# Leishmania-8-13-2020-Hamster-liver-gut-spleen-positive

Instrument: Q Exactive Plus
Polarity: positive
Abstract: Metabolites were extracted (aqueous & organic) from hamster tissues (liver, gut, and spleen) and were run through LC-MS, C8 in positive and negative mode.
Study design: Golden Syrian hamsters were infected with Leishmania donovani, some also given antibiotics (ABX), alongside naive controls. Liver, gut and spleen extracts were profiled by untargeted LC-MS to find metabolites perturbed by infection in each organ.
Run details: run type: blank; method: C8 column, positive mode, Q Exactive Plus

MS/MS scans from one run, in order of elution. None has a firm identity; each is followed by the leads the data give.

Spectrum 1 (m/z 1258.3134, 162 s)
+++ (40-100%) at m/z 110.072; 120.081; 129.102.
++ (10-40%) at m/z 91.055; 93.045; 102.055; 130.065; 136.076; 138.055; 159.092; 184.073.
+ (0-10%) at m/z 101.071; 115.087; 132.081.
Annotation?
Low-mass fragments fit 159.092 C10H11N2+, 132.081 C9H10N+, 130.065 C9H8N+, 120.081 C8H10N+, 115.087 C5H11N2O+, 110.072 C5H8N3+, 102.055 C4H8NO2+, 101.071 C4H9N2O+, 93.045 C5H5N2+, 91.055 C7H7+. Possible markers: 159.092 (tryptophan immonium), 120.081 (phenylalanine immonium), 110.072 (histidine immonium).

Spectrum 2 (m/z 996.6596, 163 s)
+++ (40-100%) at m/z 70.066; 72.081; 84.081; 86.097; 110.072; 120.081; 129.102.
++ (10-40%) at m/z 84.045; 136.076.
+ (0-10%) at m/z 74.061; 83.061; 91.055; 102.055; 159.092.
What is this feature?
Low-mass fragments fit 159.092 C10H11N2+, 120.081 C8H10N+, 110.072 C5H8N3+, 102.055 C4H8NO2+, 91.055 C7H7+, 86.097 C5H12N+, 84.081 C5H10N+, 84.045 C4H6NO+, 83.061 C4H7N2+, 74.061 C3H8NO+, 72.081 C4H10N+, 70.066 C4H8N+. Possible markers: 120.081 (phenylalanine immonium), 110.072 (histidine immonium), 86.097 (leucine or isoleucine immonium).

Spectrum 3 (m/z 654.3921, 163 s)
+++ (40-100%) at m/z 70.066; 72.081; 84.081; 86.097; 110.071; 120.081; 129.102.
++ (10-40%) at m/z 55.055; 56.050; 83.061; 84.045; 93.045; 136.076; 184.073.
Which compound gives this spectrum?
Low-mass fragments fit 120.081 C8H10N+, 110.071 C5H8N3+, 93.045 C5H5N2+, 86.097 C5H12N+, 84.081 C5H10N+, 84.045 C4H6NO+, 83.061 C4H7N2+, 72.081 C4H10N+, 70.066 C4H8N+, 56.050 C3H6N+, 55.055 C4H7+. Possible markers: 120.081 (phenylalanine immonium), 110.071 (histidine immonium), 84.081 (lysine or pipecolate immonium).

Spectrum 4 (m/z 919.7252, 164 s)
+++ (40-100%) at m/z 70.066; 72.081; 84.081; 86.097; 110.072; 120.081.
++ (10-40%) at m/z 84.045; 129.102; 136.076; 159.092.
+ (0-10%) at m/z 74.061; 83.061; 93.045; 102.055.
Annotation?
Low-mass fragments fit 159.092 C10H11N2+, 120.081 C8H10N+, 110.072 C5H8N3+, 102.055 C4H8NO2+, 93.045 C5H5N2+, 86.097 C5H12N+, 84.081 C5H10N+, 84.045 C4H6NO+, 83.061 C4H7N2+, 74.061 C3H8NO+, 72.081 C4H10N+, 70.066 C4H8N+. Possible markers: 120.081 (phenylalanine immonium), 110.072 (histidine immonium), 84.081 (lysine or pipecolate immonium).

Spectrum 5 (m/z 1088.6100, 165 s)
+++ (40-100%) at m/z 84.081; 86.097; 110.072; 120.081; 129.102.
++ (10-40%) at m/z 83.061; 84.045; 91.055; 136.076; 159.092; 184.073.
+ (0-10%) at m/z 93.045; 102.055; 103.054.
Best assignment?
Low-mass fragments fit 159.092 C10H11N2+, 120.081 C8H10N+, 110.072 C5H8N3+, 103.054 C8H7+, 102.055 C4H8NO2+, 93.045 C5H5N2+, 91.055 C7H7+, 86.097 C5H12N+, 84.081 C5H10N+, 84.045 C4H6NO+, 83.061 C4H7N2+. Possible markers: 120.081 (phenylalanine immonium), 110.072 (histidine immonium), 84.081 (lysine or pipecolate immonium).

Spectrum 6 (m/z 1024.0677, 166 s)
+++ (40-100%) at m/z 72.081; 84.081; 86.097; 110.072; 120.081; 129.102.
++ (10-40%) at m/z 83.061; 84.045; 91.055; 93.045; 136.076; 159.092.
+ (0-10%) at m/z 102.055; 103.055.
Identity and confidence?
Low-mass fragments fit 159.092 C10H11N2+, 120.081 C8H10N+, 110.072 C5H8N3+, 103.055 C8H7+, 102.055 C4H8NO2+, 93.045 C5H5N2+, 91.055 C7H7+, 86.097 C5H12N+, 84.081 C5H10N+, 84.045 C4H6NO+, 83.061 C4H7N2+, 72.081 C4H10N+. Possible markers: 120.081 (phenylalanine immonium), 110.072 (histidine immonium), 84.081 (lysine or pipecolate immonium).

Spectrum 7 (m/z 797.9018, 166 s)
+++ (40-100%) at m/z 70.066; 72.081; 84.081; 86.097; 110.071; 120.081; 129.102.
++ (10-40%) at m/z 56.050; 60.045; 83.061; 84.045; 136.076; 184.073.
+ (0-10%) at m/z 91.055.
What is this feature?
Low-mass fragments fit 120.081 C8H10N+, 110.071 C5H8N3+, 91.055 C7H7+, 86.097 C5H12N+, 84.081 C5H10N+, 84.045 C4H6NO+, 83.061 C4H7N2+, 72.081 C4H10N+, 70.066 C4H8N+, 60.045 C2H6NO+, 56.050 C3H6N+. Possible markers: 120.081 (phenylalanine immonium), 110.071 (histidine immonium), 84.081 (lysine or pipecolate immonium).

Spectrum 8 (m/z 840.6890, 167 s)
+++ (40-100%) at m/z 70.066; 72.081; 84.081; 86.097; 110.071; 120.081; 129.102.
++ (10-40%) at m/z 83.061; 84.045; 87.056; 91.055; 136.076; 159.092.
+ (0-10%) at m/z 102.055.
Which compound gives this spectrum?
Low-mass fragments fit 159.092 C10H11N2+, 120.081 C8H10N+, 110.071 C5H8N3+, 102.055 C4H8NO2+, 91.055 C7H7+, 87.056 C3H7N2O+, 86.097 C5H12N+, 84.081 C5H10N+, 84.045 C4H6NO+, 83.061 C4H7N2+, 72.081 C4H10N+, 70.066 C4H8N+. Possible markers: 120.081 (phenylalanine immonium), 110.071 (histidine immonium), 84.081 (lysine or pipecolate immonium).

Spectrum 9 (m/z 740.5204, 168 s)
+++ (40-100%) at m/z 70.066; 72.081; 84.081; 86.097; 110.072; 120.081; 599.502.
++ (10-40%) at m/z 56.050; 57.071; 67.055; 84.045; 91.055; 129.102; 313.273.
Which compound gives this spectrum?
Ion formula probably C41H75NO8P+.
Peak formulas, by exact mass: 56.050 C3H6N+ | 57.071 C4H9+ | 67.055 C5H7+ | 70.066 C4H8N+ | 72.081 C4H10N+ | 84.045 C4H6NO+ | 84.081 C5H10N+ | 86.097 C5H12N+ | 91.055 C7H7+ | 120.081 C8H10N+ | 313.273 C19H37O3+ | 599.502 C39H67O4+ loss of C2H8NO4P

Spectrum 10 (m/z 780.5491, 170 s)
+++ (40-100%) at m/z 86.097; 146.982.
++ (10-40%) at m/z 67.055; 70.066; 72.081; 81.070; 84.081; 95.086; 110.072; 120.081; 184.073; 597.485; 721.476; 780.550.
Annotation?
C42H80NNaO8P+; most likely C42H80NO8P as [M+Na]+. No structure assigned. Class: Glycerophospholipids.
Peak formulas, by exact mass: 67.055 C5H7+ | 70.066 C4H8N+ | 72.081 C4H10N+ | 81.070 C6H9+ | 84.081 C5H10N+ | 86.097 C5H12N+ | 95.086 C7H11+ | 120.081 C8H10N+ | 146.982 C2H5NaO4P+ | 721.476 C39H71NaO8P+ loss of C3H9N | 780.550 precursor

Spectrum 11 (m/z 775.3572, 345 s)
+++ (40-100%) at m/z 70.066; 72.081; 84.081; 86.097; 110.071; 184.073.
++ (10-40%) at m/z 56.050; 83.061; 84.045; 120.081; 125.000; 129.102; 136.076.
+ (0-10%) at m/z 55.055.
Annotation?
Low-mass fragments fit 120.081 C8H10N+, 110.071 C5H8N3+, 86.097 C5H12N+, 84.081 C5H10N+, 84.045 C4H6NO+, 83.061 C4H7N2+, 72.081 C4H10N+, 70.066 C4H8N+, 56.050 C3H6N+, 55.055 C4H7+. Possible markers: 120.081 (phenylalanine immonium), 110.071 (histidine immonium), 84.081 (lysine or pipecolate immonium).

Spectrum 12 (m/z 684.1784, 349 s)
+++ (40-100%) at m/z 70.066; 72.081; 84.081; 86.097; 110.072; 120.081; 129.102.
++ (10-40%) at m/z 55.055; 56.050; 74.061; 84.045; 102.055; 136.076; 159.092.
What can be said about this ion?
Low-mass fragments fit 159.092 C10H11N2+, 120.081 C8H10N+, 110.072 C5H8N3+, 102.055 C4H8NO2+, 86.097 C5H12N+, 84.081 C5H10N+, 84.045 C4H6NO+, 74.061 C3H8NO+, 72.081 C4H10N+, 70.066 C4H8N+, 56.050 C3H6N+, 55.055 C4H7+. Possible markers: 120.081 (phenylalanine immonium), 110.072 (histidine immonium), 84.081 (lysine or pipecolate immonium).

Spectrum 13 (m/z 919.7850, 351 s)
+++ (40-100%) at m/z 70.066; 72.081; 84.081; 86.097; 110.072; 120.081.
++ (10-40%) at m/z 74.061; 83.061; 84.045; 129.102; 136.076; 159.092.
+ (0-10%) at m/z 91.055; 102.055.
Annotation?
Low-mass fragments fit 159.092 C10H11N2+, 120.081 C8H10N+, 110.072 C5H8N3+, 102.055 C4H8NO2+, 91.055 C7H7+, 86.097 C5H12N+, 84.081 C5H10N+, 84.045 C4H6NO+, 83.061 C4H7N2+, 74.061 C3H8NO+, 72.081 C4H10N+, 70.066 C4H8N+. Possible markers: 120.081 (phenylalanine immonium), 110.072 (histidine immonium), 84.081 (lysine or pipecolate immonium).

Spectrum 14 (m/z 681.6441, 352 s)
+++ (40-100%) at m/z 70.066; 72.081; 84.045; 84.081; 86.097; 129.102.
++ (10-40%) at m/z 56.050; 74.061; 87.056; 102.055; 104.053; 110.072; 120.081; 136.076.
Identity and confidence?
Low-mass fragments fit 120.081 C8H10N+, 110.072 C5H8N3+, 102.055 C4H8NO2+, 87.056 C3H7N2O+, 86.097 C5H12N+, 84.081 C5H10N+, 84.045 C4H6NO+, 74.061 C3H8NO+, 72.081 C4H10N+, 70.066 C4H8N+, 56.050 C3H6N+. Possible markers: 120.081 (phenylalanine immonium), 110.072 (histidine immonium), 84.081 (lysine or pipecolate immonium).

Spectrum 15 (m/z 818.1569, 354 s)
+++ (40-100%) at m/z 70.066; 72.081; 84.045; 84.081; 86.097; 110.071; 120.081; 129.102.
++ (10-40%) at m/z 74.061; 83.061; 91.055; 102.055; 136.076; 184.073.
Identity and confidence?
Low-mass fragments fit 120.081 C8H10N+, 110.071 C5H8N3+, 102.055 C4H8NO2+, 91.055 C7H7+, 86.097 C5H12N+, 84.081 C5H10N+, 84.045 C4H6NO+, 83.061 C4H7N2+, 74.061 C3H8NO+, 72.081 C4H10N+, 70.066 C4H8N+. Possible markers: 120.081 (phenylalanine immonium), 110.071 (histidine immonium), 84.081 (lysine or pipecolate immonium).

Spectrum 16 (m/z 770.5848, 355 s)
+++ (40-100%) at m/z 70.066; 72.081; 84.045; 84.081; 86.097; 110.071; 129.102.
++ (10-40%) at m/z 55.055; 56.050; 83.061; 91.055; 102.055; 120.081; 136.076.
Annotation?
Low-mass fragments fit 120.081 C8H10N+, 110.071 C5H8N3+, 102.055 C4H8NO2+, 91.055 C7H7+, 86.097 C5H12N+, 84.081 C5H10N+, 84.045 C4H6NO+, 83.061 C4H7N2+, 72.081 C4H10N+, 70.066 C4H8N+, 56.050 C3H6N+, 55.055 C4H7+. Possible markers: 120.081 (phenylalanine immonium), 110.071 (histidine immonium), 84.081 (lysine or pipecolate immonium).

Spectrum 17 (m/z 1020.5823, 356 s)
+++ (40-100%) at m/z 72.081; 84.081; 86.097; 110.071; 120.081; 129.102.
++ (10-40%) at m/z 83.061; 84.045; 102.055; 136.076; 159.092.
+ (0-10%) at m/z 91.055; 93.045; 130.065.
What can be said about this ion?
Low-mass fragments fit 159.092 C10H11N2+, 130.065 C9H8N+, 120.081 C8H10N+, 110.071 C5H8N3+, 102.055 C4H8NO2+, 93.045 C5H5N2+, 91.055 C7H7+, 86.097 C5H12N+, 84.081 C5H10N+, 84.045 C4H6NO+, 83.061 C4H7N2+, 72.081 C4H10N+. Possible markers: 120.081 (phenylalanine immonium), 110.071 (histidine immonium), 86.097 (leucine or isoleucine immonium).

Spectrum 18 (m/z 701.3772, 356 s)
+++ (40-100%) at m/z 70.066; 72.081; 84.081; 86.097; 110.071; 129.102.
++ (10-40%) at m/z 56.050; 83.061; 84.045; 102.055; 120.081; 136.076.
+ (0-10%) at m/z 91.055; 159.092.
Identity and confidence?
Low-mass fragments fit 159.092 C10H11N2+, 120.081 C8H10N+, 110.071 C5H8N3+, 102.055 C4H8NO2+, 91.055 C7H7+, 86.097 C5H12N+, 84.081 C5H10N+, 84.045 C4H6NO+, 83.061 C4H7N2+, 72.081 C4H10N+, 70.066 C4H8N+, 56.050 C3H6N+. Possible markers: 120.081 (phenylalanine immonium), 110.071 (histidine immonium), 86.097 (leucine or isoleucine immonium).

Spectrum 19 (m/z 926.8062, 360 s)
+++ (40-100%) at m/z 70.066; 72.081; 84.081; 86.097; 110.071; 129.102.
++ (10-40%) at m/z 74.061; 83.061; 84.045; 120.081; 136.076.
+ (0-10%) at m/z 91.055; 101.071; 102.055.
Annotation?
Low-mass fragments fit 120.081 C8H10N+, 110.071 C5H8N3+, 102.055 C4H8NO2+, 101.071 C4H9N2O+, 91.055 C7H7+, 86.097 C5H12N+, 84.081 C5H10N+, 84.045 C4H6NO+, 83.061 C4H7N2+, 74.061 C3H8NO+, 72.081 C4H10N+, 70.066 C4H8N+. Possible markers: 120.081 (phenylalanine immonium), 110.071 (histidine immonium), 86.097 (leucine or isoleucine immonium).

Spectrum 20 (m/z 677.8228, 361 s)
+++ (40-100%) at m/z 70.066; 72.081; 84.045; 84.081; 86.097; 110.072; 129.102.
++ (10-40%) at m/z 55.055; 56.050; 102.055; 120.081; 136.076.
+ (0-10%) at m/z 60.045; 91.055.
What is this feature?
Low-mass fragments fit 120.081 C8H10N+, 110.072 C5H8N3+, 102.055 C4H8NO2+, 91.055 C7H7+, 86.097 C5H12N+, 84.081 C5H10N+, 84.045 C4H6NO+, 72.081 C4H10N+, 70.066 C4H8N+, 60.045 C2H6NO+, 56.050 C3H6N+, 55.055 C4H7+. Possible markers: 120.081 (phenylalanine immonium), 110.072 (histidine immonium), 86.097 (leucine or isoleucine immonium).

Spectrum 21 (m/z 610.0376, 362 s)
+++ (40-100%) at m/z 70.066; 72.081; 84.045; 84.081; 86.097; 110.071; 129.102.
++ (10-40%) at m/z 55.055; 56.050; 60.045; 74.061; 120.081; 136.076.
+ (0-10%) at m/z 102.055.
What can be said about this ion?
Low-mass fragments fit 136.076 C8H10NO+, 120.081 C8H10N+, 110.071 C5H8N3+, 102.055 C4H8NO2+, 86.097 C5H12N+, 84.081 C5H10N+, 84.045 C4H6NO+, 74.061 C3H8NO+, 72.081 C4H10N+, 70.066 C4H8N+, 60.045 C2H6NO+, 56.050 C3H6N+, 55.055 C4H7+. Possible markers: 136.076 (tyrosine immonium), 120.081 (phenylalanine immonium), 110.071 (histidine immonium).

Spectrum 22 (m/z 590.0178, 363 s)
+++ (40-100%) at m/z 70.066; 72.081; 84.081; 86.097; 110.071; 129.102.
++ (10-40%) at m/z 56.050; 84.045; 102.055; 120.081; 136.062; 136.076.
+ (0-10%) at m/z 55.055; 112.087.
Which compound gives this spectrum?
Low-mass fragments fit 120.081 C8H10N+, 110.071 C5H8N3+, 102.055 C4H8NO2+, 86.097 C5H12N+, 84.081 C5H10N+, 84.045 C4H6NO+, 72.081 C4H10N+, 70.066 C4H8N+, 56.050 C3H6N+, 55.055 C4H7+. Possible markers: 120.081 (phenylalanine immonium), 110.071 (histidine immonium), 86.097 (leucine or isoleucine immonium).

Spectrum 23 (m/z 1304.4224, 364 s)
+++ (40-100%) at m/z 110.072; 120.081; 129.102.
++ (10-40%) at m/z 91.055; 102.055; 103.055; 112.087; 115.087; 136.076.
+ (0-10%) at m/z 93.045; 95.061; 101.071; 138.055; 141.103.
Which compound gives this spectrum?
Low-mass fragments fit 141.103 C7H13N2O+, 120.081 C8H10N+, 115.087 C5H11N2O+, 112.087 C5H10N3+, 110.072 C5H8N3+, 103.055 C8H7+, 102.055 C4H8NO2+, 101.071 C4H9N2O+, 95.061 C5H7N2+, 93.045 C5H5N2+, 91.055 C7H7+. Possible markers: 120.081 (phenylalanine immonium), 110.072 (histidine immonium), 91.055 (benzyl or tropylium).

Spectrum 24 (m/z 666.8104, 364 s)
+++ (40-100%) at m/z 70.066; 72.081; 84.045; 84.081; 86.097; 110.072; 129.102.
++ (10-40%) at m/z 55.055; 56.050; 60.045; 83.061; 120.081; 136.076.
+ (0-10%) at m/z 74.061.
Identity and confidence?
Low-mass fragments fit 120.081 C8H10N+, 110.072 C5H8N3+, 86.097 C5H12N+, 84.081 C5H10N+, 84.045 C4H6NO+, 83.061 C4H7N2+, 74.061 C3H8NO+, 72.081 C4H10N+, 70.066 C4H8N+, 60.045 C2H6NO+, 56.050 C3H6N+, 55.055 C4H7+. Possible markers: 120.081 (phenylalanine immonium), 110.072 (histidine immonium), 86.097 (leucine or isoleucine immonium).

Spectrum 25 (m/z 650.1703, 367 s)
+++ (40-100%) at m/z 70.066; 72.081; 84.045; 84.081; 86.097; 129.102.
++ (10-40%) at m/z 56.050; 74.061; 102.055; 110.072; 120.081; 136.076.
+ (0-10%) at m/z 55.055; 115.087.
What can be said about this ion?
Low-mass fragments fit 120.081 C8H10N+, 115.087 C5H11N2O+, 110.072 C5H8N3+, 102.055 C4H8NO2+, 86.097 C5H12N+, 84.081 C5H10N+, 84.045 C4H6NO+, 74.061 C3H8NO+, 72.081 C4H10N+, 70.066 C4H8N+, 56.050 C3H6N+, 55.055 C4H7+. Possible markers: 120.081 (phenylalanine immonium), 110.072 (histidine immonium), 86.097 (leucine or isoleucine immonium).

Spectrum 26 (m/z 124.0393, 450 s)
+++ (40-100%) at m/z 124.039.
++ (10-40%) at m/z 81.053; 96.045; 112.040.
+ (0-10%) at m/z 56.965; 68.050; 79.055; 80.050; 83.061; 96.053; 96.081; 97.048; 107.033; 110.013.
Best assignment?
C6H6NO2+; most likely C6H5NO2 as [M+H]+. No structure assigned.
Peak formulas, by exact mass: 68.050 C4H6N+ loss of C2O2 | 80.050 C5H6N+ loss of CO2 | 96.045 C5H6NO+ loss of CO | 124.039 precursor
